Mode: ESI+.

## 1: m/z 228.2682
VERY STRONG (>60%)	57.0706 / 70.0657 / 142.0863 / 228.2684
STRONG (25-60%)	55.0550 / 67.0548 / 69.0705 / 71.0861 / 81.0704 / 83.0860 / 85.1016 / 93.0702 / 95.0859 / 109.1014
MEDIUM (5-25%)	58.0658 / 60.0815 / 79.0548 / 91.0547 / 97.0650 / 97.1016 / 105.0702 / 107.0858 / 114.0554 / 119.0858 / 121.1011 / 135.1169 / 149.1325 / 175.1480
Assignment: Composition C15H34N+; not identified further. Retention 2.8 min.

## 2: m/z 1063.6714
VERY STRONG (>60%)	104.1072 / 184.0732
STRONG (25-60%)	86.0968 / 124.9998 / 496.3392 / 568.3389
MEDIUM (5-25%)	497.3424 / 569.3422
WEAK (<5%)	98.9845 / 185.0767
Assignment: Tentative composition C54H101N2O14P2+. Retention 2.8 min.

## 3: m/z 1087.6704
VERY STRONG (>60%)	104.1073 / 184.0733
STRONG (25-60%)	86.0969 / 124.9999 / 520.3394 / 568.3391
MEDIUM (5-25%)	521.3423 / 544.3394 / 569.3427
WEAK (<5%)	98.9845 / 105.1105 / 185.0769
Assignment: Tentative composition C56H101N2O14P2+. Retention 2.8 min.

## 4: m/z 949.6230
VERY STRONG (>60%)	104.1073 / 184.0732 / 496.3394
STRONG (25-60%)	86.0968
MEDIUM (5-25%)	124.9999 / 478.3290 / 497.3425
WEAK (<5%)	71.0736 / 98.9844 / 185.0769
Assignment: Fragments with one fitting formula: 104.1073 C5H14NO+, 86.0968 C5H12N+. Commonly read as 104.1073 (choline), though other structures fit. Formula: undetermined. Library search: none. Retention 2.9 min.

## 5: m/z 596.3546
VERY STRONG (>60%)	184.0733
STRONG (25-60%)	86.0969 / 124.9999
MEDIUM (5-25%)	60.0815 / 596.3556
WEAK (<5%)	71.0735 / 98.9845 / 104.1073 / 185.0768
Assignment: Likely the lipid PC 20:1;O2 (C28H54NO10P, [M+H]+). Retention 2.9 min.

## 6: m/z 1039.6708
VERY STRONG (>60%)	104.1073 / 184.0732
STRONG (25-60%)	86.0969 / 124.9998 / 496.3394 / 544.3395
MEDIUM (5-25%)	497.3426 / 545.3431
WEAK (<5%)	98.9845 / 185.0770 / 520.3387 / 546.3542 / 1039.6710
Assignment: Tentative composition C52H101N2O14P2+. Retention 2.9 min.

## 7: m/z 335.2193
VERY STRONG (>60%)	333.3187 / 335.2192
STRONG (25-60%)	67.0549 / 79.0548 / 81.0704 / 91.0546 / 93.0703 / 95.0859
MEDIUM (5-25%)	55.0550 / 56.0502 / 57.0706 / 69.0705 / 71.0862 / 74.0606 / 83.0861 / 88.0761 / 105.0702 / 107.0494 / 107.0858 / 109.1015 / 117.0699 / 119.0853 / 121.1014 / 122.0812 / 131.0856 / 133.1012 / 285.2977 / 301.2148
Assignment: Ion C18H32NaO4+, likely [M+Na]+ of C18H32O4; structure open. Retention 2.8 min.

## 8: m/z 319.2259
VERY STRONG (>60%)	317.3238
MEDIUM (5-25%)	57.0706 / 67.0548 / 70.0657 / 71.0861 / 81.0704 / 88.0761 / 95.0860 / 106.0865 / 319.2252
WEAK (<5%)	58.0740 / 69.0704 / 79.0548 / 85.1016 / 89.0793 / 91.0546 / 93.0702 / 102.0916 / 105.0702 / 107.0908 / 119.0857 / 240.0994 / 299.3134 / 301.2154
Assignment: Fragments with one fitting formula: 106.0865 C4H12NO2+, 88.0761 C4H10NO+, 57.0706 C4H9+. Formula: undetermined. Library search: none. Retention 2.8 min.

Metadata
Organism or sample type: Mus musculus
Acquired on: Q Exactive
Preparation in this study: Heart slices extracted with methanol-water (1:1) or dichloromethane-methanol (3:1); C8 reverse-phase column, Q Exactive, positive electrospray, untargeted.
Run details: extract: methanol-water (1:1); treatment: carnitine; latitude and longitude as deposited: 35.19 N, 97.44 W; material: heart slices; method: C8 column, positive mode, Q Exactive
Study: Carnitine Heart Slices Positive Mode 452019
Keywords: Positive Polarity, C8 Column, Mice, Carnitine, Heart Slices, LCMS
